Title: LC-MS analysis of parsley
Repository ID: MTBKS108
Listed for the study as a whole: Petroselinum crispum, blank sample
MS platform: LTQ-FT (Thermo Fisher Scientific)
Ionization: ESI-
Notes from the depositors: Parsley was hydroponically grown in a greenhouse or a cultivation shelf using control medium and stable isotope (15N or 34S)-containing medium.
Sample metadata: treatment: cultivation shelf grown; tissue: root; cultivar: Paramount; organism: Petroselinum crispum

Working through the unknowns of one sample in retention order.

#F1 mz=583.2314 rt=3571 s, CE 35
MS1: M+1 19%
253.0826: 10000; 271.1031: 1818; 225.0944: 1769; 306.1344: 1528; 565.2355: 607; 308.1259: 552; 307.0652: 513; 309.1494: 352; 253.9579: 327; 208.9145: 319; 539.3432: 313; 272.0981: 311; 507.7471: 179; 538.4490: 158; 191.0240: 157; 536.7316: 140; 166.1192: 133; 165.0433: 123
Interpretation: Ranked ion formulas (unconfirmed): C22H39N4O12S- (score 0.22, explains 80%).

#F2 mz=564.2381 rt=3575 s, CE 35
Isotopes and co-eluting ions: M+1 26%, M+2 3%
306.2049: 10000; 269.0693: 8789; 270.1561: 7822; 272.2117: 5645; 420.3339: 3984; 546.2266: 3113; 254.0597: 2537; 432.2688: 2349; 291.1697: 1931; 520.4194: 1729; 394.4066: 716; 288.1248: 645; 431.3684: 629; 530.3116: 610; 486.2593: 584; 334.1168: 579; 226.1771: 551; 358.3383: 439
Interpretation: Precursor loses H2O to 546.2266. Ranked ion formulas (unconfirmed): C27H38N3O8S- (score 0.41, explains 77%).

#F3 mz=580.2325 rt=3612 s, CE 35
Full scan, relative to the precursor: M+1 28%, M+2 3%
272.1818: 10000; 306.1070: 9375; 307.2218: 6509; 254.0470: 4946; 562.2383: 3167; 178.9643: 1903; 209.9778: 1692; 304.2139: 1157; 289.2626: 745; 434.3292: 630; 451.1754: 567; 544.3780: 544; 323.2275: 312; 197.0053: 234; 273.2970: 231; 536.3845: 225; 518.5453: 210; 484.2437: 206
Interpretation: Ranked ion formulas (unconfirmed): C27H38N3O9S- (score 0.20, explains 76%).

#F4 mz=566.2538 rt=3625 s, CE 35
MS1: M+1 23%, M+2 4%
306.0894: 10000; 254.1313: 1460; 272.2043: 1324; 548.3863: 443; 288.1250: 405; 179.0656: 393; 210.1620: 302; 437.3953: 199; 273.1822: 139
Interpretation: Ranked ion formulas (unconfirmed): C27H40N3O8S- (score 0.51, explains 87%). The first would be C27H41N3O8S as [M-H]-. If C27H40N3O8S-: fragments: 306.0894 C17H12N3O3-, 288.1250 C16H18NO4-, 272.2043 C15H30NOS-.

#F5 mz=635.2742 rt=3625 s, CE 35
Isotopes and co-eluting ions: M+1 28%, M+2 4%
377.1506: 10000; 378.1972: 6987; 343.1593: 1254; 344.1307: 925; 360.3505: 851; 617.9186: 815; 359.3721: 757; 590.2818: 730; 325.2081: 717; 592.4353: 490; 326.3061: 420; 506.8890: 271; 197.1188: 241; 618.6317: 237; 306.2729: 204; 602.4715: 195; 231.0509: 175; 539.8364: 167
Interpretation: Ranked ion formulas (unconfirmed): C23H48N4O12PS- (score 0.36, explains 73%).

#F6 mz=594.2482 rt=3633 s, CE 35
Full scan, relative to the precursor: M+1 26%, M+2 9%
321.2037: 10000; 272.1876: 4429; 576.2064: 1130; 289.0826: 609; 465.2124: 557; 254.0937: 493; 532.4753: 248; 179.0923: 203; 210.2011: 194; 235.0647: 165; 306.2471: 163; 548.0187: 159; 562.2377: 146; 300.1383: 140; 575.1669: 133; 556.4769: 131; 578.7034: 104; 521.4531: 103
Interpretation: Ranked ion formulas (unconfirmed): C28H40N3O9S- (score 0.30, explains 72%).

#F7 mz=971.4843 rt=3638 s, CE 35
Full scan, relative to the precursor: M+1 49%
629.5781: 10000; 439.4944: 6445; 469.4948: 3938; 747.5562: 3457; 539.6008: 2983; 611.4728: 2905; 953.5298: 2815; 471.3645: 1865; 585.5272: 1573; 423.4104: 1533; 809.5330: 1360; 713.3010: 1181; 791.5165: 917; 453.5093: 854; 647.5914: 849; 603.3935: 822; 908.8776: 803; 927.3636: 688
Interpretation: Tentative composition C48H75O20-. Much of the strong signal is not assigned to this ion.

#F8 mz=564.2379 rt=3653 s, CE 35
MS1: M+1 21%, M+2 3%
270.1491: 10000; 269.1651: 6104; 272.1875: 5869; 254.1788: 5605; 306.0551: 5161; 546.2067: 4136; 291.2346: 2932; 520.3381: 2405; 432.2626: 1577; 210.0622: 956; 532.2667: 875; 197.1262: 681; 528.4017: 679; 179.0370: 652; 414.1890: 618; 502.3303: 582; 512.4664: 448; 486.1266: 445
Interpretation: Ranked ion formulas (unconfirmed): C27H38N3O8S- (score 0.32, explains 76%).

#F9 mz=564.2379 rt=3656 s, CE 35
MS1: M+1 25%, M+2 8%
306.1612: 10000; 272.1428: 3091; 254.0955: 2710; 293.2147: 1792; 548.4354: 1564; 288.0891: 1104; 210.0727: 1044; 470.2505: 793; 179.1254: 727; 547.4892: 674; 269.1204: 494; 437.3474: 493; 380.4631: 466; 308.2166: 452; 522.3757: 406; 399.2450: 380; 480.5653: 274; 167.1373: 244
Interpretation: Ranked ion formulas (unconfirmed): C27H38N3O8S- (score 0.16, explains 67%).

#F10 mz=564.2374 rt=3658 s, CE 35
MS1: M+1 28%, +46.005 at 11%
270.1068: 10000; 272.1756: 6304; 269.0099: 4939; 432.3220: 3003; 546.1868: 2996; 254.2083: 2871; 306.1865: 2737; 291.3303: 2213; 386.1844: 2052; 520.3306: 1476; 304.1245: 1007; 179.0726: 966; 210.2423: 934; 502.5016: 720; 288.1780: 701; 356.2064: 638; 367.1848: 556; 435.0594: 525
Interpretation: Unassigned.

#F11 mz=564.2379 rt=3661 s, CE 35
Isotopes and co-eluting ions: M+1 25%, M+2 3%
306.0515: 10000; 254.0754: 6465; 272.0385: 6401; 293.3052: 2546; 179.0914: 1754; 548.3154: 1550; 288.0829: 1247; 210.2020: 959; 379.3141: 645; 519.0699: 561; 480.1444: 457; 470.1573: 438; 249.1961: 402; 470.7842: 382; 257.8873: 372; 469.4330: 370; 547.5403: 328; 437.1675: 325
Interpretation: Ranked ion formulas (unconfirmed): C27H38N3O8S- (score 0.21, explains 56%).

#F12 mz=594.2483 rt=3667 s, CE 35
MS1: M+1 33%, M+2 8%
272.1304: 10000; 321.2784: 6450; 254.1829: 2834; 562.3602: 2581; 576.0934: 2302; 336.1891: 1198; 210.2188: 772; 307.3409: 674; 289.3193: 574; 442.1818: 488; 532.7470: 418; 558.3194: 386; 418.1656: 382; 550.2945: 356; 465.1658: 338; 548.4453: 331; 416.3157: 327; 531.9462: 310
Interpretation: Ranked ion formulas (unconfirmed): C28H40N3O9S- (score 0.21, explains 53%).

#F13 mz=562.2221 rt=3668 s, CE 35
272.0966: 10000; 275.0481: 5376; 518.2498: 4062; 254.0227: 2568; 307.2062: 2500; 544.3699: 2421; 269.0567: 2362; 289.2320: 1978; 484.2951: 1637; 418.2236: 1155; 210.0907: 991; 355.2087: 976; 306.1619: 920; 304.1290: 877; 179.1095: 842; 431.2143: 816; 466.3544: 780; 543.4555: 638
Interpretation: Ranked ion formulas (unconfirmed): C27H36N3O8S- (score 0.30, explains 77%). The spectrum may be mixed.

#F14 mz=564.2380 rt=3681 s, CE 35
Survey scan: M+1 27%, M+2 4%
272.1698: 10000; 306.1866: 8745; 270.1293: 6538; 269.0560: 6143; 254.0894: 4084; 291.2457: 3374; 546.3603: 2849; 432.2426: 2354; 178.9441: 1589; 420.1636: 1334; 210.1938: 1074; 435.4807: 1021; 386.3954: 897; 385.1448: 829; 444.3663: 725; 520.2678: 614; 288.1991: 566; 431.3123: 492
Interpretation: Ranked ion formulas (unconfirmed): C27H38N3O8S- (score 0.18, explains 66%).

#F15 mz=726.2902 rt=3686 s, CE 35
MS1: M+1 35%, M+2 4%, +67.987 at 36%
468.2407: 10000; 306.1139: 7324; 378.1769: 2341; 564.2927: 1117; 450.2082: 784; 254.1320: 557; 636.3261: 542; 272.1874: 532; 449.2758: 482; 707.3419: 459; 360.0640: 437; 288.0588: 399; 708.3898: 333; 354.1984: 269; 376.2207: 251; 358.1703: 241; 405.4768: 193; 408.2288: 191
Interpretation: Ranked ion formulas (unconfirmed): C41H44NO11- (score 0.37, explains 84%).

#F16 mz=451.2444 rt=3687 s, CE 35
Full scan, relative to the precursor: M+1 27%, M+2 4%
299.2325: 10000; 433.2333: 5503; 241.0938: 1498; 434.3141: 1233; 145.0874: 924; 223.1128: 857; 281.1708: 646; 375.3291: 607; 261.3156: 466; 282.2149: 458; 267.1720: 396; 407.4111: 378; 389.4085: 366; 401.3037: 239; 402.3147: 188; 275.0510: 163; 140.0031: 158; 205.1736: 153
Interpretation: Precursor loses H2O to 433.2333.

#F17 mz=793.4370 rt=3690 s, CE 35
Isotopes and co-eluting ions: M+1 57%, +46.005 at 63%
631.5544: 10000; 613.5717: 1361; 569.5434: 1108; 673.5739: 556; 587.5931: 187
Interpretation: Tentative composition C42H65O14-. This ion alone may not settle the call. Much of the strong signal is not assigned to this ion.

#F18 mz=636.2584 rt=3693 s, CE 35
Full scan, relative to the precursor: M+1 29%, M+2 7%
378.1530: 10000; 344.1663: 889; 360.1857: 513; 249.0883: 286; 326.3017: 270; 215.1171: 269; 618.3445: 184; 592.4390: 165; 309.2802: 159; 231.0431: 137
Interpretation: Ranked ion formulas (unconfirmed): C30H42N3O10S- (score 0.11, explains 90%).

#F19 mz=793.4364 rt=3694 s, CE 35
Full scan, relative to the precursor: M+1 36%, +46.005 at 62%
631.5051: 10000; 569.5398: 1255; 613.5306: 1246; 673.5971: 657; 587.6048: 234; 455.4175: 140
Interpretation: Ion formula C42H65O14-; adduct and structure open. This scan alone may not settle the call. Much of the strong signal is not assigned to this ion.

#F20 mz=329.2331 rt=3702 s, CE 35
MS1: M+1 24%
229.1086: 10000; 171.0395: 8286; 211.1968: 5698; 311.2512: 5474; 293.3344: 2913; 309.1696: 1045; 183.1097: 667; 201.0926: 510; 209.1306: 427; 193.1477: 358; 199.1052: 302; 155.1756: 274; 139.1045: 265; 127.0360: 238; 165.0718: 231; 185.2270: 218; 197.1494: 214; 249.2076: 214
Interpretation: Tentative composition C18H33O5-. Much of the strong signal is not assigned to this ion.

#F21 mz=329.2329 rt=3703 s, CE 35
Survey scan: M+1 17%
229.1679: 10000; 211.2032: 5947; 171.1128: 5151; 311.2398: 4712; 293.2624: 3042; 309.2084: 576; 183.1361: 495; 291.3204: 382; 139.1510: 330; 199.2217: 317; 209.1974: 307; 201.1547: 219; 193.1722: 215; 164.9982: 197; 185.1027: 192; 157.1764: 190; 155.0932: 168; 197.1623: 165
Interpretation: Tentative composition C18H33O5-. Much of the strong signal is not assigned to this ion.

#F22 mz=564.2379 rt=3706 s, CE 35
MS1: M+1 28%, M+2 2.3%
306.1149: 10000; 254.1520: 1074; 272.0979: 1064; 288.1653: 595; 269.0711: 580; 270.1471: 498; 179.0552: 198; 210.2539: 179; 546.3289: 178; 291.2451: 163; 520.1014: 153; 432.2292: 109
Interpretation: Ranked ion formulas (unconfirmed): C27H38N3O8S- (score 0.35, explains 87%).

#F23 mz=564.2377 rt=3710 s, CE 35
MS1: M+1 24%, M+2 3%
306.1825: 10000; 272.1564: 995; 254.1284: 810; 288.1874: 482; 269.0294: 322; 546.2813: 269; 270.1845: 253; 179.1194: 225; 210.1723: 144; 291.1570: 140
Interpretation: Ranked ion formulas (unconfirmed): C27H38N3O8S- (score 0.12, explains 90%).

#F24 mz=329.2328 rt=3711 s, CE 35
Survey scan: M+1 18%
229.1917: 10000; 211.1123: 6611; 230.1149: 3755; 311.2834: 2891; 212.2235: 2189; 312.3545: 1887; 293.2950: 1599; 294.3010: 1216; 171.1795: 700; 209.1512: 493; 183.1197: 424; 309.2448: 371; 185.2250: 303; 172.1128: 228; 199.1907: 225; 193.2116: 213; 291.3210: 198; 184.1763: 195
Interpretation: Tentative composition C18H33O5-. Much of the strong signal is not assigned to this ion.

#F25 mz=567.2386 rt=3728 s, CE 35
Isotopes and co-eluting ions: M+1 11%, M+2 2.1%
308.0943: 10000; 309.1238: 5688; 307.0818: 2727 "C8H15N6O5S-"; 306.1143: 1873; 272.0345: 1849; 549.3920: 912; 548.2965: 853; 273.0764: 729; 254.0779: 546 "C10H12N3O5-"; 290.0795: 530 "C13H12N3O5-"; 255.2128: 438 "C19H27-"; 179.1673: 413; 523.3934: 401; 256.1089: 385; 291.1167: 365; 274.0502: 320; 486.4885: 303; 401.4866: 229
Interpretation: Tentative composition C28H35N6O5S-. Estimated probability 0.57.
Chance of each structure for C28H36N6O5S [M-H]-: 0.31 Cn1cc(-c2ccc3c(c2OCC2CCC2)n(CCN2CCN(S(C)(=O)=O)CC2)c(=O)n3C)c2cc[nH]c2c1=O; 0.69 not listed
